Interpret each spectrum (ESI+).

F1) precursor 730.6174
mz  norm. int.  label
284.2952  11  C18H38NO+
550.5541  74  C36H72NO2+
568.5650  100  C36H74NO3+
730.6157  47  C42H84NO8+ precursor
ID: Likely the lipid HexCer 36:0;O2 (C42H83NO8, [M+H]+). Eluted at 425 s.

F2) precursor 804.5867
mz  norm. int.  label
390.2759  12  C20H41NO4P+
415.3187  26  C27H43O3+
589.5723  3
605.5497  3  C39H73O4+
607.5834  4  C43H75O+
663.5710  10
746.6014  6
769.6362  15
787.6452  8
804.5935  100  C47H83NO7P+ precursor
ID: Ion C47H83NO7P+, likely [M+H]+ of C47H82NO7P; structure open. Likely class: Glycerophospholipids. Eluted at 451 s.

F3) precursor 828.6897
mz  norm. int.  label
184.0744  14  C9H12O4+•
264.2699  14  C18H34N+
630.6082  21  C38H80NO5+
630.6331  9
648.6256  77  C42H82NO3+
666.6382  54  C42H84NO4+
770.6015  22
793.6504  7
810.6758  100
811.6650  8  C48H91O9+ (NH3 lost)
ID: The ion is C48H94NO9+. Eluted at 431 s.

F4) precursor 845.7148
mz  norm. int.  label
184.0738  6
629.6072  5  C39H81O5+
630.6113  19
647.6149  7
648.6246  45  C46H80O+•
660.5994  9
666.6384  78  C42H84NO4+
787.6683  26  C46H91O9+ (C2H6N2 lost)
810.6722  81
828.6880  100  C48H94NO9+ (NH3 lost)
ID: Likely the lipid HexCer 42:1;O3 (C48H93NO9, [M+NH4]+). This scan alone may not settle the call. Eluted at 465 s.

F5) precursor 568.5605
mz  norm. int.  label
266.2854  6  C18H36N+
284.2939  21  C18H38NO+
532.5385  4
550.5547  94  C36H72NO2+ (H2O lost)
568.5657  100  C36H74NO3+ precursor
ID: Likely the lipid Cer 36:0;O2 (C36H73NO3, [M+H]+). Eluted at 463 s.

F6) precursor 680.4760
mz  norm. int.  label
439.2044  5  C26H32O4P+
495.2628  22
551.3271  25  C34H48O4P+
607.3889  35  C38H56O4P+ (C4H11N lost)
663.4510  100  C42H64O4P+ (NH3 lost)
680.4766  9  C42H67NO4P+ precursor
ID: [M+NH4]+ of C42H63O4P, probably Tris(2,4-di-tert-butylphenyl)phosphate, CC(C)(C)c1ccc(OP(=O)(Oc2ccc(C(C)(C)C)cc2C(C)(C)C)Oc2ccc(C(C)(C)C)cc2C(C)(C)C)c(C(C)(C)C)c1. Likely class: Organic phosphoric acids and derivatives. Eluted at 463 s.
Ranked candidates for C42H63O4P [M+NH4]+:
  73% Tris(2,4-di-tert-butylphenyl)phosphate, CC(C)(C)c1ccc(OP(=O)(Oc2ccc(C(C)(C)C)cc2C(C)(C)C)Oc2ccc(C(C)(C)C)cc2C(C)(C)C)c(C(C)(C)C)c1
  4% tris(3,5-ditert-butylphenyl) phosphate, CC(C)(C)c1cc(OP(=O)(Oc2cc(C(C)(C)C)cc(C(C)(C)C)c2)Oc2cc(C(C)(C)C)cc(C(C)(C)C)c2)cc(C(C)(C)C)c1
  23% something else

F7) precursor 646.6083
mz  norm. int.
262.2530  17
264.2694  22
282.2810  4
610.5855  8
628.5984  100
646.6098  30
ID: The ion is C42H80NO3+. This scan alone may not settle the call. Eluted at 455 s.

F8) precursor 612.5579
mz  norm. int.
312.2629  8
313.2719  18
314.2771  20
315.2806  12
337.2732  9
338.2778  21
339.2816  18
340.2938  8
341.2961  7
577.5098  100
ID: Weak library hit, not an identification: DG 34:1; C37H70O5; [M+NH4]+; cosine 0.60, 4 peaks. Eluted at 460 s.

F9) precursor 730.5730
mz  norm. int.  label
265.2532  8  C18H33O+
294.3158  13  C20H40N+
307.2996  18  C21H39O+
339.2878  100  C21H39O3+
392.2899  100
462.2961  22  C23H45NO6P+
466.3277  8  C23H49NO6P+
589.5507  64
712.5613  14  C41H79NO6P+ (H2O lost)
730.5674  45
ID: The ion is C41H81NO7P+. Likely class: Glycerophospholipids. Eluted at 466 s.

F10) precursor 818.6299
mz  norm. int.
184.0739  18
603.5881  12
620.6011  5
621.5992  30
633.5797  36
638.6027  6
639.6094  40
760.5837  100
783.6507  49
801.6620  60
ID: Best ion formula, uncertain: C47H90NNaO6P+. Another ion of the same compound would help confirm this. Eluted at 462 s.

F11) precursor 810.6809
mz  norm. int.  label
264.2677  23  C18H34N+
282.2784  9  C18H36NO+
600.6044  11
612.6020  41
614.6191  12
630.6118  85  C46H78+•
648.6240  17  C46H80O+•
792.6627  100
794.5118  8
810.6736  18
ID: The ion is C48H92NO8+. Likely class: Sphingolipids. Eluted at 476 s.

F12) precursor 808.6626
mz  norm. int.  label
262.2527  13  C18H32N+
264.2678  20  C18H34N+
282.2789  5  C18H36NO+
598.5906  5
610.5901  31
612.6063  6
628.5994  76
646.6124  13  C42H80NO3+
790.6506  100
808.6610  22  C48H90NO8+ precursor
ID: The ion is C48H90NO8+. Likely class: Sphingolipids. Eluted at 452 s.

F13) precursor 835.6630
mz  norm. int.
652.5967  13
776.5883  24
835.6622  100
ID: The ion is C47H93N2NaO6P+. This scan alone may not settle the call. Eluted at 477 s.

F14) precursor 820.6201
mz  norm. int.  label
184.0728  22  C5H15NO4P+
679.5621  5
762.5956  48  C46H83O6P+•
820.6173  100  C48H87NO7P+ precursor
ID: Likely the lipid PC O-40:6 (C48H86NO7P, [M+H]+). Eluted at 442 s.

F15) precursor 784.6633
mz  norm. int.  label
252.2690  5  C17H34N+
264.2686  26  C18H34N+
282.2796  7  C18H36NO+
574.5906  6  C39H76NO+
586.5895  33  C40H76NO+
588.6057  7  C40H78NO+
604.5987  81  C44H76+•
622.6110  14  C40H80NO3+
766.6498  100
784.6596  22  C46H90NO8+ precursor
ID: The ion is C46H90NO8+. Likely class: Sphingolipids. Eluted at 474 s.

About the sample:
Sample origin: Mus musculus
Time: 36 weeks of age
Treatment: control diet
Strain: BL6 (C57BL/6J)
Genotype: wild type
Material: sciatic nerve
Method: QTOF positive mode
Project: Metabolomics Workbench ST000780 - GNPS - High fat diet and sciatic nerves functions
